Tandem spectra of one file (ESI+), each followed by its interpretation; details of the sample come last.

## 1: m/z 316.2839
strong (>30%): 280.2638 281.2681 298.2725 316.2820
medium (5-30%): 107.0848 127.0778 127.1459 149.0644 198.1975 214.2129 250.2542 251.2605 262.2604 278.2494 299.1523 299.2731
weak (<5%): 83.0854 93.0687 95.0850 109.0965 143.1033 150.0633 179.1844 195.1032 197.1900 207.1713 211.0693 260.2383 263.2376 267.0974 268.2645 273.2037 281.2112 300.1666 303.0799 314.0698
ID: Ion C18H38NO3+, likely [M+H]+ of C18H37NO3; structure open. Estimated probability 0.79. Elutes at 289 s.
Peaks: 93.0687 = C7H9+; 107.0848 = C8H11+; 197.1900 = C13H25O+; 250.2542 = C17H32N+; 268.2645 = C17H34NO+; 280.2638 = C18H34NO+; 298.2725 = C18H36NO2+; 316.2820 = precursor

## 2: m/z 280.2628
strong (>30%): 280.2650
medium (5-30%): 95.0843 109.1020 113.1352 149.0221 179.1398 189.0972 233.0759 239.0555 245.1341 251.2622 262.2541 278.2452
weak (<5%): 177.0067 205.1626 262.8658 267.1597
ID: Best ion formula, uncertain: C18H34NO+. Elutes at 290 s.

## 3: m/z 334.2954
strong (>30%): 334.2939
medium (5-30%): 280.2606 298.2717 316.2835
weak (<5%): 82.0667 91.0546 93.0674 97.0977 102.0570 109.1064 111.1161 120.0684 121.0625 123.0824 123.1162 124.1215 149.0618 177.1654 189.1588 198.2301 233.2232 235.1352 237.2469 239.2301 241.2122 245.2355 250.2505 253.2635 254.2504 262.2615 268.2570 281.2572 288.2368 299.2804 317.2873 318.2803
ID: Best ion formula, uncertain: C18H40NO4+. Estimated probability 0.70. Elutes at 292 s.
Peaks: 123.1162 = C9H15+; 250.2505 = C17H32N+; 298.2717 = C18H36NO2+; 316.2835 = C18H38NO3+; 334.2939 = precursor

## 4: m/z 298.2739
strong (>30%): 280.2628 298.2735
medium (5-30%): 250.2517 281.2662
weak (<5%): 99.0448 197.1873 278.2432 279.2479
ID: Ion C18H36NO2+, likely [M+H]+ of C18H35NO2; structure open. A better scan would help confirm this. Estimated probability 0.77. Elutes at 292 s.
Peaks: 250.2517 = C17H32N+; 280.2628 = C18H34NO+; 298.2735 = precursor

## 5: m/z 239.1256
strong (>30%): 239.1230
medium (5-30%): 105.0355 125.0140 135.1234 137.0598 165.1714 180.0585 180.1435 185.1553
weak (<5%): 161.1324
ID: Best ion formula, uncertain: C11H20NaO4+. A better scan would help confirm this. Elutes at 292 s.

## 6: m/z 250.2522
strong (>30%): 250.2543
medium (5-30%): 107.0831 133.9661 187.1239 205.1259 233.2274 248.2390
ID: Best ion formula, uncertain: C17H32N+. Elutes at 293 s.

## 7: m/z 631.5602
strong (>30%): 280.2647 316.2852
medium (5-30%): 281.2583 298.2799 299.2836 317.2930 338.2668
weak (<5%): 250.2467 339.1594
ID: The ion at 316.2852 would be the monomer if this is a proton-bound dimer. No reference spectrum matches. Ranked ion formulas (unconfirmed): C36H75N2O6+ (74% of fragment height). Elutes at 293 s.

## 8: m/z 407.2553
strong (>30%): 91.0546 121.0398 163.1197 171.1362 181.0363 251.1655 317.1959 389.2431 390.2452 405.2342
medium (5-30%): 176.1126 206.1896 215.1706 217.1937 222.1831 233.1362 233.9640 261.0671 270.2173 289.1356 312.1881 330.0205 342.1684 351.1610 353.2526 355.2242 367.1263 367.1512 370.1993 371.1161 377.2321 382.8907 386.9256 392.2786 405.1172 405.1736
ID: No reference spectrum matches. No confident formula. Precursor loses H2O to 389.2431. Small ions: 91.0546 C7H7+. Often a marker: 91.0546 (benzyl or tropylium); isomers are possible. Elutes at 295 s.

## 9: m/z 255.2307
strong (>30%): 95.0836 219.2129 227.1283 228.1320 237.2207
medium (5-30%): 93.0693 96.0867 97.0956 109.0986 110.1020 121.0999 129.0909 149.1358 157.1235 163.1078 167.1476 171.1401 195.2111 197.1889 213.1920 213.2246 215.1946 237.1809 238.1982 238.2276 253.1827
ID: Ion C16H31O2+, likely [M+H]+ of C16H30O2; structure open. Elutes at 296 s.

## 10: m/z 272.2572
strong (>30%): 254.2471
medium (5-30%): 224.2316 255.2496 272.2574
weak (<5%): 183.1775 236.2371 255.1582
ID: Ion C16H34NO2+, likely [M+H]+ of C16H33NO2; structure open. A better scan would help confirm this. Estimated probability 0.72. Elutes at 297 s.
Peaks: 236.2371 = C16H30N+; 254.2471 = C16H32NO+; 272.2574 = precursor

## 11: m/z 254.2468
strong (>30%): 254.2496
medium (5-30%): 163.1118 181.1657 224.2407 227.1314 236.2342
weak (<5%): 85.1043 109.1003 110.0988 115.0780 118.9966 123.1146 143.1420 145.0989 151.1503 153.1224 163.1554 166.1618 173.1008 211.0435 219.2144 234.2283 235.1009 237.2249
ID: Best ion formula, uncertain: C16H32NO+. Elutes at 297 s.

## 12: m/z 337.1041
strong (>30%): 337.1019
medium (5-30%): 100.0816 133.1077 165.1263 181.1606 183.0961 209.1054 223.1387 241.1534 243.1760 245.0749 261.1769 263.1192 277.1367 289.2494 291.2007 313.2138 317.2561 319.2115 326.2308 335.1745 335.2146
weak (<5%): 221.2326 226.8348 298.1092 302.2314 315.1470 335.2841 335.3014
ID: Best ion formula, uncertain: C18H18NaO5+. Another ion of the same compound would help confirm this. Elutes at 297 s.

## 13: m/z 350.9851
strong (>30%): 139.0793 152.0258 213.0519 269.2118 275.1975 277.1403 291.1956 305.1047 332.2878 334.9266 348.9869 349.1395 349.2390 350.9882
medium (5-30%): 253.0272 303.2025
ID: Best ion formula, uncertain: C10H13KN2NaO4S2+. Another ion of the same compound would help confirm this. Elutes at 297 s.

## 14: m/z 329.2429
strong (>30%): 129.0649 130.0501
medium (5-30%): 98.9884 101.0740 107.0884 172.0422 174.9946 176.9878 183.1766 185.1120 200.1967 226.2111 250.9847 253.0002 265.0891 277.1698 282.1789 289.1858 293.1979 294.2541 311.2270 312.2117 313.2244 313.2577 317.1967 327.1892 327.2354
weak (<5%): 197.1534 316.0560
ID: [M+H]+ of C17H32N2O4; a weak lead is 5-amino-2-(dodecanoylamino)-5-oxopentanoic acid, CCCCCCCCCCCC(=O)NC(CCC(N)=O)C(=O)O or something close to it. Elutes at 298 s.

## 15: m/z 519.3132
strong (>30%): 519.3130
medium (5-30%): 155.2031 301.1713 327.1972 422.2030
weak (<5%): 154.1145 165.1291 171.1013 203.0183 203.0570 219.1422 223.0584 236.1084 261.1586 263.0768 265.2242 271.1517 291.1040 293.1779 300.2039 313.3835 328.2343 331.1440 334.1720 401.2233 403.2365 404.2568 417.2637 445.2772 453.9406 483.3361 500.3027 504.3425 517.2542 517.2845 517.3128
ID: Best ion formula, uncertain: C24H48NaO10+. Another ion of the same compound would help confirm this. Elutes at 299 s.

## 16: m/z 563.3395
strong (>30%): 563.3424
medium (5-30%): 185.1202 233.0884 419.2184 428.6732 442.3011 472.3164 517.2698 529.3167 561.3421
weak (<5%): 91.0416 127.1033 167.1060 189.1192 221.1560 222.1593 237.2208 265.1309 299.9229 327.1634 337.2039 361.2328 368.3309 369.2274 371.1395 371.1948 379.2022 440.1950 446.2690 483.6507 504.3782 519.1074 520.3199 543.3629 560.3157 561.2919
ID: Ion formula C26H52NaO11+; adduct and structure open. Another ion of the same compound would help confirm this. Elutes at 300 s.

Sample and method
Organism: Homo sapiens
MS platform: maXis
Preparation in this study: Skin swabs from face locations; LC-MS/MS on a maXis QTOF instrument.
Run details: treatment: Colgate facial cleanser; material: facial skin swab; time: day 14, 88 hours after use
Project: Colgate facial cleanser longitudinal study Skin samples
